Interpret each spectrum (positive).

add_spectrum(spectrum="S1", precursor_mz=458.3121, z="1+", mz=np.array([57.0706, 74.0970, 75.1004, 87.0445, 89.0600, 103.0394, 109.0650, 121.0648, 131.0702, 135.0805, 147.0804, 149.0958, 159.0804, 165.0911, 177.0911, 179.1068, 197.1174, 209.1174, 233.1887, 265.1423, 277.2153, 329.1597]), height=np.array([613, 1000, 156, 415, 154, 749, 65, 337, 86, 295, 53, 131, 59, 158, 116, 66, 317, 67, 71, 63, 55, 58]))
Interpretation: Best ion formula, uncertain: C24H44NO7+. Confidence 0.78. Eluted at 10.1 min.
Annotated peaks: m/z 57.0706 C4H9+ | m/z 87.0445 C4H7O2+ | m/z 103.0394 C4H7O3+ | m/z 109.0650 C7H9O+ | m/z 121.0648 C8H9O+ | m/z 131.0702 C6H11O3+ | m/z 135.0805 C9H11O+ | m/z 147.0804 C10H11O+ | m/z 149.0958 C10H13O+ | m/z 159.0804 C11H11O+ | m/z 165.0911 C10H13O2+ | m/z 177.0911 C11H13O2+ | m/z 179.1068 C11H15O2+ | m/z 197.1174 C11H17O3+ | m/z 209.1174 C12H17O3+ | m/z 329.1597 C16H25O7+

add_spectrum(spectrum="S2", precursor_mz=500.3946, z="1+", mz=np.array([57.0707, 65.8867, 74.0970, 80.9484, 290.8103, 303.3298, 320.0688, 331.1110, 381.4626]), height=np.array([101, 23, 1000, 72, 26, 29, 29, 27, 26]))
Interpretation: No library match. Ranked ion formulas (unconfirmed): C28H54NO6+ (score 0.45, explains 39%). Low-mass fragments fit 74.0970 C4H12N+. Eluted at 10.2 min.

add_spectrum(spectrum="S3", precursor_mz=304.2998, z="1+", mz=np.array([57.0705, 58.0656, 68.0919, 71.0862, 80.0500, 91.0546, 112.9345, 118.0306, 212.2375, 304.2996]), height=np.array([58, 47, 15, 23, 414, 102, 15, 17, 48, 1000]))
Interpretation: Tentatively Benzododecinium, CCCCCCCCCCCC[N+](C)(C)Cc1ccccc1 or a related isomer (C21H38N, [M]+). Confidence 0.70. Eluted at 10.2 min.
Annotated peaks: m/z 57.0705 C4H9+ | m/z 58.0656 C3H8N+ | m/z 71.0862 C5H11+ | m/z 80.0500 C5H6N+ | m/z 91.0546 C7H7+ | m/z 212.2375 C14H30N+ | m/z 304.2996 precursor
Candidates for C21H38N [M]+, with the chance of each: 0.70 Benzododecinium, CCCCCCCCCCCC[N+](C)(C)Cc1ccccc1 | 0.06 Cetylpyridinium, CCCCCCCCCCCCCCCC[n+]1ccccc1 | 0.24 other

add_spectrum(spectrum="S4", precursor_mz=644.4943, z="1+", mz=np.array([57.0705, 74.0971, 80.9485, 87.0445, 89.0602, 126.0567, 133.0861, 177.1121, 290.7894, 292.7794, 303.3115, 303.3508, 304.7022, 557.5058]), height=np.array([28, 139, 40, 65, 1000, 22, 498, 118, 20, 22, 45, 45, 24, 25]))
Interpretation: Tentatively CCCCCCCCCCCCOCCOCCOCCOCCOCCOCCOCCOCCOCCOCCO or a related isomer (C32H66O11, [M+NH4]+). Class: Organooxygen compounds. Confidence 0.64. Eluted at 10.3 min.
Annotated peaks: m/z 87.0445 C4H7O2+ | m/z 89.0602 C4H9O2+ | m/z 133.0861 C6H13O3+ | m/z 177.1121 C8H17O4+
Candidates for C32H66O11 [M+NH4]+, with the chance of each: 0.64 CCCCCCCCCCCCOCCOCCOCCOCCOCCOCCOCCOCCOCCOCCO | 0.36 other

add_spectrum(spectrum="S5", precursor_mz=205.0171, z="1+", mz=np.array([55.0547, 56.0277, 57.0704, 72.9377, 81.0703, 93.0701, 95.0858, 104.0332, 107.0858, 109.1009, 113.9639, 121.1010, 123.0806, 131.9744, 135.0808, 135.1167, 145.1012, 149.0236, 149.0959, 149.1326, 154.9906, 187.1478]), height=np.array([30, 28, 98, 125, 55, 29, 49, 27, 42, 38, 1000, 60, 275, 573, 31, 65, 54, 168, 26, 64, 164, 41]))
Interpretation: Reads as inorganic or metal-containing ion. Confidence 0.80. Eluted at 10.2 min.

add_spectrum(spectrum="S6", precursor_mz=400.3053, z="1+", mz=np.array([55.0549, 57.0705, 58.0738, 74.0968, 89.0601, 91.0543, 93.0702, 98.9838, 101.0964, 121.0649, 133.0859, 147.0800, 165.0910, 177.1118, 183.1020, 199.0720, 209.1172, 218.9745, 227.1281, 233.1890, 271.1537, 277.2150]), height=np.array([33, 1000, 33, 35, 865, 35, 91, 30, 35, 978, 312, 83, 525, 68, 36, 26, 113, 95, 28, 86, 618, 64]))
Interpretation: Likely Triton X-45(n=4), CC(C)(C)CC(C)(C)c1ccc(OCCOCCOCCOCCO)cc1 (C22H38O5, [M+NH4]+). Class: Benzene and substituted derivatives. Confidence 0.79. Eluted at 10.1 min.
Annotated peaks: m/z 57.0705 C4H9+ | m/z 93.0702 C7H9+ | m/z 121.0649 C8H9O+ | m/z 147.0800 C10H11O+ | m/z 165.0910 C10H13O2+ | m/z 209.1172 C12H17O3+
Candidates for C22H38O5 [M+NH4]+, with the chance of each: 0.79 Triton X-45(n=4), CC(C)(C)CC(C)(C)c1ccc(OCCOCCOCCOCCO)cc1 | 0.21 other

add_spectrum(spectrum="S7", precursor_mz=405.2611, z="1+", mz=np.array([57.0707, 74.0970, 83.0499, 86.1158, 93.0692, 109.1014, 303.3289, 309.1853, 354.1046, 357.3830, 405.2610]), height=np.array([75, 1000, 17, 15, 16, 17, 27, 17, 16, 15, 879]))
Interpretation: Best ion formula, uncertain: C22H38NaO5+. Another ion of the same compound would help confirm this. Some main peaks are unassigned, so the spectrum may be mixed. Eluted at 10.2 min.

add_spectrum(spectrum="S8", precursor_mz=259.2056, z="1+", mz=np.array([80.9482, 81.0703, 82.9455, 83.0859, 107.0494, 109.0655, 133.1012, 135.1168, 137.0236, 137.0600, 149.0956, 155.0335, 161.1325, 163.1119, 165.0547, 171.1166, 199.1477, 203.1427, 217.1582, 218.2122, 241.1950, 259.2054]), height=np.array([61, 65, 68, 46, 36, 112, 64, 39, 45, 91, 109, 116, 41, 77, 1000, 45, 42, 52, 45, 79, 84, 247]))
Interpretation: Best ion formula, uncertain: C18H27O+. Some main peaks are unassigned, so the spectrum may be mixed. Eluted at 10.2 min.

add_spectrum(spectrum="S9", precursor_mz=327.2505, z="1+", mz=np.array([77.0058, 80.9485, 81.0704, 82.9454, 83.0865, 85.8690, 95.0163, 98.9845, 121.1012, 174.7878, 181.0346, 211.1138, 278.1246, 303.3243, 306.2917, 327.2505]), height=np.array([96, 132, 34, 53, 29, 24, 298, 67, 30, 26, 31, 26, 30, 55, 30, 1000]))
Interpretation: Composition C17H36NaO4+; not identified further. Another ion of the same compound would help confirm this. Eluted at 10.3 min.

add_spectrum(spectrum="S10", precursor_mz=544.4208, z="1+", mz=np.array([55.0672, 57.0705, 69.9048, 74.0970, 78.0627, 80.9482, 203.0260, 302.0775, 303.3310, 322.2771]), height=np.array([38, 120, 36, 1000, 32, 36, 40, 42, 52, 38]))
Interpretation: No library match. Ranked ion formulas (unconfirmed): C30H58NO7+ (score 0.52, explains 46%). Under C30H58NO7+: fragments: 74.0970 C4H12N+, 57.0705 C4H9+. Eluted at 10.1 min.

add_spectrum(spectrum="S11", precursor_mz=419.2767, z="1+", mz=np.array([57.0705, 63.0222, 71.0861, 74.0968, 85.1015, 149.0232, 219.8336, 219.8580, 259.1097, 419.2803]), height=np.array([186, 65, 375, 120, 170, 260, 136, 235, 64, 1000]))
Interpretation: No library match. Formula: undetermined. Low-mass fragments fit 85.1015 C6H13+, 74.0968 C4H12N+, 71.0861 C5H11+, 57.0705 C4H9+. Eluted at 10.4 min.

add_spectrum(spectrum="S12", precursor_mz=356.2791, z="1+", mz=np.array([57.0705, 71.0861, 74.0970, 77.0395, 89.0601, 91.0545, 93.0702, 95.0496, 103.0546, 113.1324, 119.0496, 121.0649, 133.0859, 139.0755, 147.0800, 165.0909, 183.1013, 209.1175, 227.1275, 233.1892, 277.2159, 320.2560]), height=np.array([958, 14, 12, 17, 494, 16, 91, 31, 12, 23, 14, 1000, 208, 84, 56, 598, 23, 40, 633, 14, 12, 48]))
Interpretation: Likely CC(C)(C)CC(C)(C)c1ccc(OCCOCCOCCO)cc1 (C20H34O4, [M+NH4]+). Class: Benzene and substituted derivatives. Confidence 0.73. Eluted at 10.1 min.
Annotated peaks: m/z 57.0705 C4H9+ | m/z 93.0702 C7H9+ | m/z 121.0649 C8H9O+ | m/z 139.0755 C8H11O2+ | m/z 147.0800 C10H11O+ | m/z 165.0909 C10H13O2+ | m/z 227.1275 C12H19O4+
Candidates for C20H34O4 [M+NH4]+, with the chance of each: 0.73 CC(C)(C)CC(C)(C)c1ccc(OCCOCCOCCO)cc1 | 0.27 other

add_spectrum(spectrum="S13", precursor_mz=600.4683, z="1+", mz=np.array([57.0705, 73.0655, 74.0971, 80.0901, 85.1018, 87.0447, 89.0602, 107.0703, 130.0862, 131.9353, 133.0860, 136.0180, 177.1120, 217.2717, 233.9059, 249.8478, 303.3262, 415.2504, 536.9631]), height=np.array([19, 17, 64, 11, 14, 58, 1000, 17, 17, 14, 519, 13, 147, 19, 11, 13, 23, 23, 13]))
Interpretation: Likely Polidocanol, CCCCCCCCCCCCOCCOCCOCCOCCOCCOCCOCCOCCOCCO or a close isomer (C30H62O10, [M+NH4]+). Class: Organooxygen compounds. Confidence 0.88. Eluted at 10.4 min.
Annotated peaks: m/z 87.0447 C4H7O2+ | m/z 89.0602 C4H9O2+ | m/z 133.0860 C6H13O3+ | m/z 177.1120 C8H17O4+
Candidates for C30H62O10 [M+NH4]+, with the chance of each: 0.88 Polidocanol, CCCCCCCCCCCCOCCOCCOCCOCCOCCOCCOCCOCCOCCO | 0.12 other

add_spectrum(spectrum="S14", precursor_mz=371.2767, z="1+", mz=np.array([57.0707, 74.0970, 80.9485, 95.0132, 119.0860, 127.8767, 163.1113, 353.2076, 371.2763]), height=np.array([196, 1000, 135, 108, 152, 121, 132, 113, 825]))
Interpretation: Composition C19H40NaO5+; not identified further. Another ion of the same compound would help confirm this. Eluted at 10.3 min.

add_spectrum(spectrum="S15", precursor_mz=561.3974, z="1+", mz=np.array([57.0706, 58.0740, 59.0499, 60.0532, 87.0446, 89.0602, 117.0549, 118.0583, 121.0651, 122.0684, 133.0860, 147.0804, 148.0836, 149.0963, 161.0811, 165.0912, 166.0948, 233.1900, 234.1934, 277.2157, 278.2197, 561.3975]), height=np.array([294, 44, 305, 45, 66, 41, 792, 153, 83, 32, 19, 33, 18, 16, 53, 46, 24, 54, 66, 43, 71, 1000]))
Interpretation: Tentatively Octaethylene glycol monododecyl ether, CCCCCCCCCCCCOCCOCCOCCOCCOCCOCCOCCOCCO or a related isomer (C28H58O9, [M+Na]+). Class: Organooxygen compounds. Another ion of the same compound would help confirm this. Confidence 0.66. Eluted at 10.4 min.
Annotated peaks: m/z 57.0706 C4H9+ | m/z 59.0499 C3H7O+ | m/z 87.0446 C4H7O2+ | m/z 89.0602 C4H9O2+ | m/z 117.0549 C5H9O3+ | m/z 121.0651 C8H9O+ | m/z 147.0804 C10H11O+ | m/z 161.0811 C7H13O4+ | m/z 165.0912 C10H13O2+ | m/z 233.1900 C16H25O+ | m/z 561.3975 precursor

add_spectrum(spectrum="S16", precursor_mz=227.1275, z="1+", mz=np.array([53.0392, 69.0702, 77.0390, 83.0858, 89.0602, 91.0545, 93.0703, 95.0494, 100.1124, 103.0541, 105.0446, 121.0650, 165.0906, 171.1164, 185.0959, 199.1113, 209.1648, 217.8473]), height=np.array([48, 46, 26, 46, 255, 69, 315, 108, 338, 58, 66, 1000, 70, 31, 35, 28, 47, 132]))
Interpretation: Tentatively 2-[2-(2-phenoxyethoxy)ethoxy]ethanol, OCCOCCOCCOc1ccccc1 (C12H18O4, [M+H]+). Class: Phenol ethers. Confidence 0.63. Eluted at 10.1 min.
Annotated peaks: m/z 53.0392 C4H5+ | m/z 69.0702 C5H9+ | m/z 83.0858 C6H11+ | m/z 89.0602 C4H9O2+ | m/z 91.0545 C7H7+ | m/z 93.0703 C7H9+ | m/z 95.0494 C6H7O+ | m/z 103.0541 C8H7+ | m/z 121.0650 C8H9O+ | m/z 165.0906 C10H13O2+
Candidates for C12H18O4 [M+H]+, with the chance of each: 0.63 2-[2-(2-phenoxyethoxy)ethoxy]ethanol, OCCOCCOCCOc1ccccc1 | 0.37 other

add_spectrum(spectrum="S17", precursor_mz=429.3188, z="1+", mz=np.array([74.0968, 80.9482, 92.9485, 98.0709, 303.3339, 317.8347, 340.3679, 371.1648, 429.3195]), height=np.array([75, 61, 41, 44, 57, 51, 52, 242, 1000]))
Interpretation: Composition C22H46NaO6+; not identified further. Another ion of the same compound would help confirm this. Eluted at 10.2 min.

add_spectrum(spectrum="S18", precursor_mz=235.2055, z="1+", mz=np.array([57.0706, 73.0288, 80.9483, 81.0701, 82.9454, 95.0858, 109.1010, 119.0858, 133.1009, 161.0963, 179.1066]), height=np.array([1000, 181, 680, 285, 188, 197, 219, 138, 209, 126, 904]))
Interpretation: Composition C16H27O+; not identified further. Eluted at 10.3 min.

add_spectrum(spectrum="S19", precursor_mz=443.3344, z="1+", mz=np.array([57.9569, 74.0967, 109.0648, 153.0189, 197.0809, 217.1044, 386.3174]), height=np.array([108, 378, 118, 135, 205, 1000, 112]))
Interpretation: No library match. Formula: undetermined. Low-mass fragments fit 109.0648 C7H9O+, 74.0967 C4H12N+. Eluted at 10.3 min.

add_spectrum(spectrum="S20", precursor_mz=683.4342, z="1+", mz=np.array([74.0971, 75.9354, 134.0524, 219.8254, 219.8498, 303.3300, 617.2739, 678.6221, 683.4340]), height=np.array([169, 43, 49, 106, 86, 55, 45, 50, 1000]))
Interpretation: Composition C35H64NaO11+; not identified further. Another ion of the same compound would help confirm this. Eluted at 10.3 min.

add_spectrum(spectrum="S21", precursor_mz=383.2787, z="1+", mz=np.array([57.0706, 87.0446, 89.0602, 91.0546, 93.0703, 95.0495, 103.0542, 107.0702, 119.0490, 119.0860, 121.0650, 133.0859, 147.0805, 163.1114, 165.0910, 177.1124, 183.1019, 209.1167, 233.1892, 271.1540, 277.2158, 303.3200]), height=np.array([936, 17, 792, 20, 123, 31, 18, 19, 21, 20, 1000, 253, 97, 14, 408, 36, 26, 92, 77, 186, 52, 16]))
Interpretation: Likely Triton X-45(n=4), CC(C)(C)CC(C)(C)c1ccc(OCCOCCOCCOCCO)cc1 (C22H38O5, [M+H]+). Class: Benzene and substituted derivatives. Confidence 0.77. Eluted at 10.1 min.
Annotated peaks: m/z 57.0706 C4H9+ | m/z 93.0703 C7H9+ | m/z 121.0650 C8H9O+ | m/z 147.0805 C10H11O+ | m/z 165.0910 C10H13O2+ | m/z 271.1540 C14H23O5+
Candidates for C22H38O5 [M+H]+, with the chance of each: 0.77 Triton X-45(n=4), CC(C)(C)CC(C)(C)c1ccc(OCCOCCOCCOCCO)cc1 | 0.23 other

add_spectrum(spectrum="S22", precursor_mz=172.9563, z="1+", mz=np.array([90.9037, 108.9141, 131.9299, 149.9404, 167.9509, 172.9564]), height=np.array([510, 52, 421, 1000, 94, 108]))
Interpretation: Reads as inorganic or metal-containing ion. Confidence 0.80. Eluted at 10.1 min.

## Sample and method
Source given for the study: environmental samples
Mass spectrometer: Q Exactive
Run details: method: LC-MS/MS positive mode, Q Exactive; setting: shipboard incubation experiment; material: seawater dissolved organic matter (PPL extract)
Data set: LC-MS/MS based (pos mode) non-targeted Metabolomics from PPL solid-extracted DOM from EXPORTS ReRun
